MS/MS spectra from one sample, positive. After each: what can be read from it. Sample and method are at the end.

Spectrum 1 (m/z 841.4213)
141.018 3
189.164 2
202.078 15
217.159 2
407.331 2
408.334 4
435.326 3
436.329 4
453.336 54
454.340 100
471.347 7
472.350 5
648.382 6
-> Likely formula C42H64O17 ([M+H]+, ion C42H65O17+). Eluted at 7.3 min.

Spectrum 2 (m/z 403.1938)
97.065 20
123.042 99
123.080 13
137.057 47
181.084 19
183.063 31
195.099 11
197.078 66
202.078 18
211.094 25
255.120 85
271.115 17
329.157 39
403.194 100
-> Ion formula probably C17H32NaO9+. Confidence 0.64. Eluted at 7.1 min.
Fragment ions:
- 97.065 C6H9O+
- 137.057 C6H10NaO2+
- 181.084 C8H14NaO3+
- 183.063 C7H12NaO4+
- 195.099 C9H16NaO3+
- 197.078 C8H14NaO4+
- 211.094 C9H16NaO4+
- 255.120 C11H20NaO5+
- 271.115 C11H20NaO6+
- 329.157 C14H26NaO7+
- 403.194 C17H32NaO9+ precursor

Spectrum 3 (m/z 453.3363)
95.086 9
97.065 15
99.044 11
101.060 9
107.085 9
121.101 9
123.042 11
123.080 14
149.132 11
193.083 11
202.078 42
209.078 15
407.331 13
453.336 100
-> Likely formula C30H44O3 ([M+H]+, ion C30H45O3+). Confidence 0.84. Eluted at 7.0 min.
Chance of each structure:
- 11-Keto-beta-boswellic acid, CC1CCC2(C)CCC3(C)C(=CC(=O)C4C5(C)CCC(O)C(C)(C(=O)O)C5CCC43C)C2C1C as [M+H-H2O]+ (0.07)
- CC(C)=C1CCC2(C)C1CCC1(C)C2C(=O)C=C2C3CC(C)(C(=O)O)CCC3(C)CCC21C as [M+H]+ (0.04)
- none of these (0.89)
Fragment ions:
- 95.086 C7H11+
- 97.065 C6H9O+
- 99.044 C5H7O2+
- 101.060 C5H9O2+
- 107.085 C8H11+
- 149.132 C11H17+
- 407.331 C29H43O+
- 453.336 C30H45O3+ precursor

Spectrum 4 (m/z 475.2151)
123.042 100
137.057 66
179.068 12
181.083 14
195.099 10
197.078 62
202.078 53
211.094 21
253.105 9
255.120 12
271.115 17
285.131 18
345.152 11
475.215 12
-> Likely formula C20H36O11 ([M+Na]+, ion C20H36NaO11+). This ion alone may not settle the call. Confidence 0.81. Eluted at 7.3 min.
Fragment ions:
- 137.057 C6H10NaO2+
- 179.068 C8H12NaO3+
- 181.083 C8H14NaO3+
- 195.099 C9H16NaO3+
- 197.078 C8H14NaO4+
- 211.094 C9H16NaO4+
- 253.105 C11H18NaO5+
- 255.120 C11H20NaO5+
- 271.115 C11H20NaO6+
- 285.131 C12H22NaO6+
- 345.152 C14H26NaO8+
- 475.215 C20H36NaO11+ precursor

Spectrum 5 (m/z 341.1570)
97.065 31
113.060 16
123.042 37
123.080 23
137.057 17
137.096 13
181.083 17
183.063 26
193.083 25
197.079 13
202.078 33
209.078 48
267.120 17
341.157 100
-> Likely formula C15H26O7 ([M+Na]+, ion C15H26NaO7+). Confidence 0.76. Eluted at 7.2 min.
Fragment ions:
- 97.065 C6H9O+
- 113.060 C6H9O2+
- 137.057 C6H10NaO2+
- 181.083 C8H14NaO3+
- 183.063 C7H12NaO4+
- 193.083 C9H14NaO3+
- 197.079 C8H14NaO4+
- 209.078 C9H14NaO4+
- 267.120 C12H20NaO5+
- 341.157 C15H26NaO7+ precursor

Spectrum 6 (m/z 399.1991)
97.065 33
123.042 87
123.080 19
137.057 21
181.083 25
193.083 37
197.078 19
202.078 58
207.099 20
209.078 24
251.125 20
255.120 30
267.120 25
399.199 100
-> Likely formula C18H32O8 ([M+Na]+, ion C18H32NaO8+). Confidence 0.87. Eluted at 7.0 min.
Fragment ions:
- 97.065 C6H9O+
- 137.057 C6H10NaO2+
- 181.083 C8H14NaO3+
- 193.083 C9H14NaO3+
- 197.078 C8H14NaO4+
- 207.099 C10H16NaO3+
- 209.078 C9H14NaO4+
- 251.125 C12H20NaO4+
- 255.120 C11H20NaO5+
- 267.120 C12H20NaO5+
- 399.199 C18H32NaO8+ precursor

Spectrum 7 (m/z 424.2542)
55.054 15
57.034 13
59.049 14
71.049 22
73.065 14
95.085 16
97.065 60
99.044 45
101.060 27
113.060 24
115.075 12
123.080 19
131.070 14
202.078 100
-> By mass alone: 131.070 C6H11O3+, 115.075 C6H11O2+, 113.060 C6H9O2+, 101.060 C5H9O2+, 99.044 C5H7O2+, 97.065 C6H9O+, 95.085 C7H11+, 73.065 C4H9O+, 71.049 C4H7O+, 59.049 C3H7O+, 57.034 C3H5O+, 55.054 C4H7+. Eluted at 7.1 min.

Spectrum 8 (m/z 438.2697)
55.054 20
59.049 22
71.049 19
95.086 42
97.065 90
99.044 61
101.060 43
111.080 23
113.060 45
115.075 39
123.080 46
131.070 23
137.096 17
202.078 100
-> Likely formula C20H36O9 ([M+NH4]+, ion C20H40NO9+). Confidence 0.78. Eluted at 7.2 min.
Fragment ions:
- 55.054 C4H7+
- 59.049 C3H7O+
- 71.049 C4H7O+
- 95.086 C7H11+
- 97.065 C6H9O+
- 99.044 C5H7O2+
- 101.060 C5H9O2+
- 111.080 C7H11O+
- 113.060 C6H9O2+
- 115.075 C6H11O2+
- 131.070 C6H11O3+

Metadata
Run type: pooled QC
Method: laboratory 19
Study: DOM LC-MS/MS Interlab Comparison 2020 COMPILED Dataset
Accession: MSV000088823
